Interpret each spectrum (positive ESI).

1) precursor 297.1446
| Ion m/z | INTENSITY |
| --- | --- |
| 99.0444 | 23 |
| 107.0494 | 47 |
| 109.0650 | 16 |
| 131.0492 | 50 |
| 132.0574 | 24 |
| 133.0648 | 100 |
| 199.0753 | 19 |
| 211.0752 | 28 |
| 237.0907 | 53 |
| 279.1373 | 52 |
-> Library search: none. No formula scored well. Small ions: 109.0650 C7H9O+, 107.0494 C7H7O+, 99.0444 C5H7O2+. RT = 2.3 min

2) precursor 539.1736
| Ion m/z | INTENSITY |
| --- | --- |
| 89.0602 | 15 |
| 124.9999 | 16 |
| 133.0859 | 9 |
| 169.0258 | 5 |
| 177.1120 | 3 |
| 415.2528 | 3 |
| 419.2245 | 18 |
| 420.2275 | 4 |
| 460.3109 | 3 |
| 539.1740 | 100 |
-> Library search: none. No formula scored well. Small ions: 89.0602 C4H9O2+. RT = 2.0 min

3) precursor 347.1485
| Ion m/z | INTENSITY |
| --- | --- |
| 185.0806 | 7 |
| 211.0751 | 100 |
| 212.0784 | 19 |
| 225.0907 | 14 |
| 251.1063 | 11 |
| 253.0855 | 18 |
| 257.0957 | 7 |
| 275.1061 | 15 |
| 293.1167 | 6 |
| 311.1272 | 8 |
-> Tentatively Oc1ccc2cc1-c1cc(ccc1O)CC(O)C(O)CC(O)C(O)C2 or a related isomer (C19H22O6, [M+H]+). RT = 2.0 min.
Annotated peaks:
- m/z 311.1272 C19H19O4+ (loss of 2 H2O)
- m/z 293.1167 C19H17O3+ (loss of 3 H2O)
- m/z 275.1061 C19H15O2+ (loss of H8O4)
- m/z 257.0957 C19H13O+ (loss of H10O5)
- m/z 253.0855 C16H13O3+ (loss of C3H10O3)
- m/z 251.1063 C17H15O2+ (loss of C2H8O4)
- m/z 225.0907 C15H13O2+
- m/z 211.0751 C14H11O2+
- m/z 185.0806 C9H13O4+
Possible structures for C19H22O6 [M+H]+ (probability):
- 0.35 Oc1ccc2cc1-c1cc(ccc1O)CC(O)C(O)CC(O)C(O)C2
- 0.11 Oc1ccc2cc1-c1cc(ccc1O)CC(O)C(O)C(O)CC(O)C2
- 0.54 none of these

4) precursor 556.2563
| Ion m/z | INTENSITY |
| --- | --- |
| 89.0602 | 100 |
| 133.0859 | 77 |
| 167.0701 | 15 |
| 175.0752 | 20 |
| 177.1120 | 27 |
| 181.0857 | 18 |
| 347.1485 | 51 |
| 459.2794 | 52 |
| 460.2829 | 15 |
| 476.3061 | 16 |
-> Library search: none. No formula scored well. Small ions: 89.0602 C4H9O2+. RT = 2.1 min

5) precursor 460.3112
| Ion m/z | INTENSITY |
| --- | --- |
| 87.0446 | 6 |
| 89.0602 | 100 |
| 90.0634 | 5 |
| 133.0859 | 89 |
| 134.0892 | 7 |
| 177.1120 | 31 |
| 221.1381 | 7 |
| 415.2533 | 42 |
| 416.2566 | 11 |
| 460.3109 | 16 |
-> [M+NH4]+ of C20H42O10; best candidate, uncertain: PEG-10EO, CCOCCOCCOCCOCCOCCOCCOCCOCCOCCO. RT = 2.1 min.
Annotated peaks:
- m/z 460.3109 precursor
- m/z 415.2533 C18H39O10+ (loss of C2H7N)
- m/z 221.1381 C10H21O5+
- m/z 177.1120 C8H17O4+
- m/z 89.0602 C4H9O2+
- m/z 87.0446 C4H7O2+
Possible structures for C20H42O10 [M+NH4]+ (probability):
- 0.55 PEG-10EO, CCOCCOCCOCCOCCOCCOCCOCCOCCOCCO
- 0.45 none of these

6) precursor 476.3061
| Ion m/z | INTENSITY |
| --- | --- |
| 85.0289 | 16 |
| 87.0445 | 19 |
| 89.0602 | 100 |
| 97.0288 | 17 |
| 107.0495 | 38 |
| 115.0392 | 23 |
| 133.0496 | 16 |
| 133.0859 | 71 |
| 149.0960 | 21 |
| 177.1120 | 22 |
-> Likely decaethylene glycol, OCCOCCOCCOCCOCCOCCOCCOCCOCCOCCO (C20H42O11, [M+NH4]+). RT = 2.2 min.
Annotated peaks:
- m/z 177.1120 C8H17O4+ from *CCOCCOCCOCCO
- m/z 149.0960 C10H13O+
- m/z 133.0496 C5H9O4+
- m/z 115.0392 C5H7O3+
- m/z 107.0495 C7H7O+
- m/z 97.0288 C5H5O2+
- m/z 89.0602 C4H9O2+ from *CCOCCO
- m/z 87.0445 C4H7O2+
- m/z 85.0289 C4H5O2+
Possible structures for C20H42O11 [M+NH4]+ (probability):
- 0.83 decaethylene glycol, OCCOCCOCCOCCOCCOCCOCCOCCOCCOCCO
- 0.17 none of these

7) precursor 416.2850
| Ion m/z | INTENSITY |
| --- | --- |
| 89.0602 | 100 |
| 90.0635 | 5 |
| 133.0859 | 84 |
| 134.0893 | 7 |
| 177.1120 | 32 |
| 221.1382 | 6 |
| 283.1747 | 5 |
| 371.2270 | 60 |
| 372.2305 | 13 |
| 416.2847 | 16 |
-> Ion C18H42NO9+, likely [M+NH4]+ of C18H38O9; structure open. RT = 2.0 min.
Annotated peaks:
- m/z 416.2847 precursor
- m/z 371.2270 C16H35O9+ (loss of C2H7N)
- m/z 283.1747 C12H27O7+
- m/z 221.1382 C10H21O5+
- m/z 177.1120 C8H17O4+
- m/z 89.0602 C4H9O2+
Possible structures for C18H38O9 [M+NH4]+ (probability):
- 0.41 3,6,9,12,15,18,21,24-octaoxahexacosan-1-ol, CCOCCOCCOCCOCCOCCOCCOCCOCCO
- 0.59 none of these

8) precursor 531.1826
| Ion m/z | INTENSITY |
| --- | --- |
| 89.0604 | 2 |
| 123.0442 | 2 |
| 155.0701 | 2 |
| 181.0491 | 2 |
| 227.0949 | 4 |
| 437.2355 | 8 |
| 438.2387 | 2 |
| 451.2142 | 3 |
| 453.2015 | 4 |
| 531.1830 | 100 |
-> Tentative composition C25H32NaO11+. This scan alone may not settle the call. RT = 2.0 min

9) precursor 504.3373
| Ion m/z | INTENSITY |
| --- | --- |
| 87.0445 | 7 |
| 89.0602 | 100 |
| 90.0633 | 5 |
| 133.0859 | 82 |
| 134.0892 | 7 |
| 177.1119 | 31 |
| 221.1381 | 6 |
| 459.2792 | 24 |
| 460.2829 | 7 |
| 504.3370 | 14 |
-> [M+NH4]+ of C22H46O11; best candidate, uncertain: CCOCCOCCOCCOCCOCCOCCOCCOCCOCCOCCO. RT = 2.2 min.
Annotated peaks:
- m/z 504.3370 precursor
- m/z 459.2792 C20H43O11+ (loss of C2H7N)
- m/z 221.1381 C10H21O5+
- m/z 177.1119 C8H17O4+
- m/z 89.0602 C4H9O2+
- m/z 87.0445 C4H7O2+
Possible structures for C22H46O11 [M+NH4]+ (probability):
- 0.64 CCOCCOCCOCCOCCOCCOCCOCCOCCOCCOCCO
- 0.03 OCCOCCOCCOCCOCCCCOCCOCCOCCOCCOCCO
- 0.33 none of these

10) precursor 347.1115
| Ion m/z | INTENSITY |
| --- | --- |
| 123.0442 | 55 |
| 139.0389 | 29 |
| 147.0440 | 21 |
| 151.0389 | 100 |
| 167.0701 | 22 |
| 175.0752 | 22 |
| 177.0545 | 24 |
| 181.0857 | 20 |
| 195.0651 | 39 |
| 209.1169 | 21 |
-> Ion C18H19O7+, likely [M+H]+ of C18H18O7; structure open. RT = 2.3 min.
Annotated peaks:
- m/z 195.0651 C10H11O4+
- m/z 181.0857 C10H13O3+
- m/z 177.0545 C10H9O3+
- m/z 175.0752 C11H11O2+
- m/z 167.0701 C9H11O3+
- m/z 151.0389 C8H7O3+
- m/z 147.0440 C9H7O2+
- m/z 139.0389 C7H7O3+
- m/z 123.0442 C7H7O2+

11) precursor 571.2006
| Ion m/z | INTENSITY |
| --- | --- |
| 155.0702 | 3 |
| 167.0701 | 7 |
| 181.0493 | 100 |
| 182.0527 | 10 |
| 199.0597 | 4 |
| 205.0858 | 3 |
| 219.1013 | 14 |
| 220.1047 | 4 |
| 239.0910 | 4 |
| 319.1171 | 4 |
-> Ion C26H35O14+, likely [M+H]+ of C26H34O14; structure open. RT = 2.3 min.
Annotated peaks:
- m/z 219.1013 C13H15O3+
- m/z 181.0493 C9H9O4+
- m/z 167.0701 C9H11O3+

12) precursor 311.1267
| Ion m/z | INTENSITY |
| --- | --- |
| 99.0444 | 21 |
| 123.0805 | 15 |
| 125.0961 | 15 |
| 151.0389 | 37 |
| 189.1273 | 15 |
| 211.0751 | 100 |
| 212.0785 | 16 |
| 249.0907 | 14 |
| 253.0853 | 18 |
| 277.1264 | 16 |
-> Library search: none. Ranked ion formulas (unconfirmed): C11H23N2O6S+ 0.31; C19H19O4+ 0.26. Small ions: 125.0961 C8H13O+, 123.0805 C8H11O+, 99.0444 C5H7O2+. RT = 2.2 min

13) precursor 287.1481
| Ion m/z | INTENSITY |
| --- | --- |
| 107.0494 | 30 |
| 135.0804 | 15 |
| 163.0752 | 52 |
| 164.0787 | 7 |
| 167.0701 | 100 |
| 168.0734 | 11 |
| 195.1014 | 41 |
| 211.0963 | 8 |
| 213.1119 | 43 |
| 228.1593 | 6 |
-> Ion C14H23O6+, likely [M+H]+ of C14H22O6; structure open. RT = 2.1 min.
Annotated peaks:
- m/z 213.1119 C11H17O4+ (loss of C3H6O2)
- m/z 211.0963 C11H15O4+ (loss of C3H8O2)
- m/z 195.1014 C11H15O3+ (loss of C3H8O3)
- m/z 167.0701 C9H11O3+
- m/z 135.0804 C9H11O+
- m/z 107.0494 C7H7O+
Possible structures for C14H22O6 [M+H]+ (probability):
- 0.14 COc1cc(CCCO)cc(OC)c1OC(CO)CO
- 0.86 none of these

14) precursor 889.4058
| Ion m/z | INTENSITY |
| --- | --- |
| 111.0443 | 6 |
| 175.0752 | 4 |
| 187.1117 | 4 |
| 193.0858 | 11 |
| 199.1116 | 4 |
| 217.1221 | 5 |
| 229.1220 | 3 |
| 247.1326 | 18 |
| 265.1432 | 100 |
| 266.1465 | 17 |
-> Tentative composition C42H65O20+. RT = 2.2 min.
Annotated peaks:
- m/z 265.1432 C15H21O4+
- m/z 247.1326 C15H19O3+
- m/z 217.1221 C14H17O2+
- m/z 199.1116 C14H15O+
- m/z 193.0858 C11H13O3+
- m/z 111.0443 C6H7O2+

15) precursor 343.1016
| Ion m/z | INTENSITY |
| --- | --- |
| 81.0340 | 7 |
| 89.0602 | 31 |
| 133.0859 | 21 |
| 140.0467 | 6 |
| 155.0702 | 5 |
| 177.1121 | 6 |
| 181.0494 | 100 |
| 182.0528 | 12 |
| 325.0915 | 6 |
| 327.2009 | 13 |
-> Tentatively COc1cc(C(=O)OCC2OC(O)C(O)C(O)C2O)cc(OC)c1O or a related isomer (C15H20O10, [M+H-H2O]+). RT = 2.1 min.
Annotated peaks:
- m/z 325.0915 C15H17O8+ (loss of H2O)
- m/z 181.0494 C9H9O4+
- m/z 155.0702 C8H11O3+
- m/z 89.0602 C4H9O2+
- m/z 81.0340 C5H5O+
Possible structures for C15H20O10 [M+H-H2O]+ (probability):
- 0.38 COc1cc(C(=O)OCC2OC(O)C(O)C(O)C2O)cc(OC)c1O
- 0.09 Benzoic acid + 1O, 2MeO, O-Hex, COc1cc(C(=O)OC2OC(CO)C(O)C(O)C2O)cc(OC)c1O
- 0.53 none of these

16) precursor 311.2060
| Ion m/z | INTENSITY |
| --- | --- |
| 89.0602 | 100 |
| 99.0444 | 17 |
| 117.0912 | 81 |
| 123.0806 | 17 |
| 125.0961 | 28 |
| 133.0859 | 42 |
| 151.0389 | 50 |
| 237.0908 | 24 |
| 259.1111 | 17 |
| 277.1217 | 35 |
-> Ion C14H31O7+, likely [M+H]+ of C14H30O7; structure open. This scan alone may not settle the call. RT = 2.3 min.
Annotated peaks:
- m/z 125.0961 C8H13O+
- m/z 123.0806 C8H11O+
- m/z 117.0912 C6H13O2+
- m/z 99.0444 C5H7O2+
- m/z 89.0602 C4H9O2+

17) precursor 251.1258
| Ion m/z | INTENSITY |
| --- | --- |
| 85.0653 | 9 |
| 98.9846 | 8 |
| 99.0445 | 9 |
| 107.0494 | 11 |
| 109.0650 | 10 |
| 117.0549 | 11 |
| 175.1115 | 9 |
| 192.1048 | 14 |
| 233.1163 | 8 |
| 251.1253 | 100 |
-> Ion C12H20NaO4+, likely [M+Na]+ of C12H20O4; structure open. RT = 2.2 min.
Annotated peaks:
- m/z 251.1253 precursor
- m/z 175.1115 C12H15O+ (loss of H5NaO3)
- m/z 117.0549 C5H9O3+
- m/z 109.0650 C7H9O+
- m/z 107.0494 C7H7O+
- m/z 99.0445 C5H7O2+
- m/z 85.0653 C5H9O+

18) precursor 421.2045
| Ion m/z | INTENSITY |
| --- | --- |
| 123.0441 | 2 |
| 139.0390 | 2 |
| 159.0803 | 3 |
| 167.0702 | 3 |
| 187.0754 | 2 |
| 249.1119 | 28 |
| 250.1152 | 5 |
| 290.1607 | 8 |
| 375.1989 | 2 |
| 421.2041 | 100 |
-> Ion C17H34NaO10+, likely [M+Na]+ of C17H34O10; structure open. This ion alone may not settle the call. RT = 2.3 min.
Annotated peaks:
- m/z 421.2041 precursor
- m/z 375.1989 C16H32NaO8+ (loss of CH2O2)
- m/z 249.1119 C14H17O4+
- m/z 187.0754 C12H11O2+
- m/z 167.0702 C9H11O3+
- m/z 159.0803 C11H11O+
- m/z 139.0390 C7H7O3+
- m/z 123.0441 C7H7O2+

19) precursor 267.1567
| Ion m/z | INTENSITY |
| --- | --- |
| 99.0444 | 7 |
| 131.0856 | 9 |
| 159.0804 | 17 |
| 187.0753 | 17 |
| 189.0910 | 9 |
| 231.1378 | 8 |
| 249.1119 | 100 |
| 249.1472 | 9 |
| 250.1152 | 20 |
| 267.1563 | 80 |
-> Tentative composition C13H24NaO4+. The call may need more than this one scan. RT = 2.3 min

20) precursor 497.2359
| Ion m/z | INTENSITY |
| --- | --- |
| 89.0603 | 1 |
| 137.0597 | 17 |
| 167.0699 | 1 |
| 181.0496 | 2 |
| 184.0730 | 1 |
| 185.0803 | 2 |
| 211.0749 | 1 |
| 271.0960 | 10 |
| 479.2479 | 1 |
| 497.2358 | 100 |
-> Tentative composition C20H42KO11+. This ion alone may not settle the call. RT = 2.3 min.
Annotated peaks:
- m/z 497.2358 precursor
- m/z 211.0749 C14H11O2+
- m/z 185.0803 C9H13O4+
- m/z 181.0496 C9H9O4+
- m/z 167.0699 C9H11O3+
- m/z 137.0597 C8H9O2+
- m/z 89.0603 C4H9O2+

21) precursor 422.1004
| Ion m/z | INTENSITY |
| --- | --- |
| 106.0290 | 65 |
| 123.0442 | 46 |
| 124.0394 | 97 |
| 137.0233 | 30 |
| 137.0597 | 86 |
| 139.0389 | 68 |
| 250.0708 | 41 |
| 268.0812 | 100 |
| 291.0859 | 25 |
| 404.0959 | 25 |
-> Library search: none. Ranked ion formulas (unconfirmed): C20H21ClNO7+ 0.20. Small ions: 139.0389 C7H7O3+, 124.0394 C6H6NO2+, 123.0442 C7H7O2+. RT = 2.2 min

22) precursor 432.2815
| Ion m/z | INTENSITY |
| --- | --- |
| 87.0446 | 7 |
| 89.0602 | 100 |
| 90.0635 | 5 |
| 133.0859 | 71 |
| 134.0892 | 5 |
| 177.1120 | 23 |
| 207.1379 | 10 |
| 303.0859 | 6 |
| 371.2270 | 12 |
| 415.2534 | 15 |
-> Likely Nonaethylene glycol, OCCOCCOCCOCCOCCOCCOCCOCCOCCO (C18H38O10, [M+NH4]+). Likely class: Organooxygen compounds. RT = 2.0 min.
Annotated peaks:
- m/z 415.2534 C18H39O10+ (loss of NH3)
- m/z 371.2270 C16H35O9+ from *OCCOCCOCCOCCOCCOCCOCCOCCO
- m/z 207.1379 C13H19O2+
- m/z 177.1120 C8H17O4+ from *CCOCCOCCOCCO
- m/z 89.0602 C4H9O2+ from *CCOCCO
- m/z 87.0446 C4H7O2+
Possible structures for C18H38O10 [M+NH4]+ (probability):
- 0.86 Nonaethylene glycol, OCCOCCOCCOCCOCCOCCOCCOCCOCCO
- 0.14 none of these

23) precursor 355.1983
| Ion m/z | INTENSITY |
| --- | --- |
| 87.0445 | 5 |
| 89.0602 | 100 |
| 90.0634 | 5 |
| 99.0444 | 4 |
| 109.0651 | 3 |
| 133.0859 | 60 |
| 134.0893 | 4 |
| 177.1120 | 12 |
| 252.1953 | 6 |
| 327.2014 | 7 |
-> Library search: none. No formula scored well. Small ions: 89.0602 C4H9O2+, 87.0445 C4H7O2+. RT = 2.2 min

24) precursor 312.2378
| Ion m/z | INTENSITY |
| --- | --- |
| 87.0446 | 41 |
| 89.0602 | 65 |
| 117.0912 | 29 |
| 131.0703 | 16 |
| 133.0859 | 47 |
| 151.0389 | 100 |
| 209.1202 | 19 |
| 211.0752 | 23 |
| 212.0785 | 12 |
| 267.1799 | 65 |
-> Ion C14H34NO6+, likely [M+NH4]+ of C14H30O6; structure open. RT = 2.1 min.
Annotated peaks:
- m/z 267.1799 C12H27O6+ (loss of C2H7N)
- m/z 131.0703 C6H11O3+
- m/z 117.0912 C6H13O2+
- m/z 89.0602 C4H9O2+
- m/z 87.0446 C4H7O2+

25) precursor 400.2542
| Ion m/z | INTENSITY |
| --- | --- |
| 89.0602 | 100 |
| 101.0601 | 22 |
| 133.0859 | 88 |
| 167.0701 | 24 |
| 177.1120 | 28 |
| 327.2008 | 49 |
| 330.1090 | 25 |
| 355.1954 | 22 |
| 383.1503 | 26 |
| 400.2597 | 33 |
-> Ion C17H38NO9+, likely [M+NH4]+ of C17H34O9; structure open. This scan alone may not settle the call. RT = 2.2 min.
Annotated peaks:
- m/z 355.1954 C15H31O9+ (loss of C2H7N)
- m/z 327.2008 C14H31O8+ (loss of C3H7NO)
- m/z 177.1120 C8H17O4+
- m/z 167.0701 C9H11O3+
- m/z 101.0601 C5H9O2+
- m/z 89.0602 C4H9O2+
Possible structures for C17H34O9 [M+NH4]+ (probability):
- 0.19 CCOC(=O)CCOCCOCCOCCOCCOCCOCCO
- 0.04 OCCOCCOCCOCCOCCOCCOCC1COCCO1 (in silico)
- 0.77 none of these

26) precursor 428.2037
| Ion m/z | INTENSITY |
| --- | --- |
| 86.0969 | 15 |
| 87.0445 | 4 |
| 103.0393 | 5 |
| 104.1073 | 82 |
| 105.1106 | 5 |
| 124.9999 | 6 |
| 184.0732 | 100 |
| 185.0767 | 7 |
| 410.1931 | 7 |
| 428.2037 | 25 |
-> Probably LPC 9:1;O2, C17H34NO9P, as [M+H]+. RT = 2.3 min.
Annotated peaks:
- m/z 428.2037 precursor
- m/z 410.1931 C17H33NO8P+ (loss of H2O)
- m/z 184.0732 C5H15NO4P+
- m/z 124.9999 C2H6O4P+
- m/z 104.1073 C5H14NO+
- m/z 103.0393 C4H7O3+
- m/z 87.0445 C4H7O2+
- m/z 86.0969 C5H12N+

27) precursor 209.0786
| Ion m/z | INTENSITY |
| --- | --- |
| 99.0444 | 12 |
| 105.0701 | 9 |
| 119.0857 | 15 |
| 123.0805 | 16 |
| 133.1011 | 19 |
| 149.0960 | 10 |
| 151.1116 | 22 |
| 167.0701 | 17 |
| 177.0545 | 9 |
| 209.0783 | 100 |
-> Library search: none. No formula scored well. Small ions: 123.0805 C8H11O+, 99.0444 C5H7O2+. RT = 2.1 min

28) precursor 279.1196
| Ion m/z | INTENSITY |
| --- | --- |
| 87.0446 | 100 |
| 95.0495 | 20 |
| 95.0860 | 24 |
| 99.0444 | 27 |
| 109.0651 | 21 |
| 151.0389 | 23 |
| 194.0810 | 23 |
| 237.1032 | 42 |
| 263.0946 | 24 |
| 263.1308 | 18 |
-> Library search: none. No formula scored well. Small ions: 109.0651 C7H9O+, 99.0444 C5H7O2+, 95.0860 C7H11+, 95.0495 C6H7O+, 87.0446 C4H7O2+. RT = 2.1 min

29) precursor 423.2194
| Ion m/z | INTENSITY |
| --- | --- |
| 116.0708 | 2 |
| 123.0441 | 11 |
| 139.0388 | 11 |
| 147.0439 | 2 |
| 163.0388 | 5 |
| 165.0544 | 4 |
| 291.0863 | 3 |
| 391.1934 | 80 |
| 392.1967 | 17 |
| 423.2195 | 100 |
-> Tentative composition C17H36NaO10+. This ion alone may not settle the call. RT = 2.1 min.
Annotated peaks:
- m/z 423.2195 precursor
- m/z 391.1934 C16H32NaO9+ (loss of CH4O)
- m/z 165.0544 C9H9O3+
- m/z 163.0388 C9H7O3+
- m/z 139.0388 C7H7O3+
- m/z 123.0441 C7H7O2+

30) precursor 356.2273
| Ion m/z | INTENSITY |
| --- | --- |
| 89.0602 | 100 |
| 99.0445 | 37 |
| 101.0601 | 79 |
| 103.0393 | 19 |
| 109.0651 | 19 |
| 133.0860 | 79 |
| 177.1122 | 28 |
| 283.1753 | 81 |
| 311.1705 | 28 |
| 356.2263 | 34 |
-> Ion C15H34NO8+, likely [M+NH4]+ of C15H30O8; structure open. This scan alone may not settle the call. RT = 2.0 min.
Annotated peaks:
- m/z 356.2263 precursor
- m/z 311.1705 C13H27O8+ (loss of C2H7N)
- m/z 283.1753 C12H27O7+ (loss of C3H7NO)
- m/z 177.1122 C8H17O4+
- m/z 109.0651 C7H9O+
- m/z 103.0393 C4H7O3+
- m/z 101.0601 C5H9O2+
- m/z 99.0445 C5H7O2+
- m/z 89.0602 C4H9O2+

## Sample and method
Listed for the study as a whole: Homo sapiens, environmental samples
MS platform: Orbitrap (Q-Exactive)
Study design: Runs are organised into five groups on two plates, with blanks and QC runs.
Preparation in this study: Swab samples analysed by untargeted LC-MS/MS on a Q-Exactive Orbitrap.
Material: swab
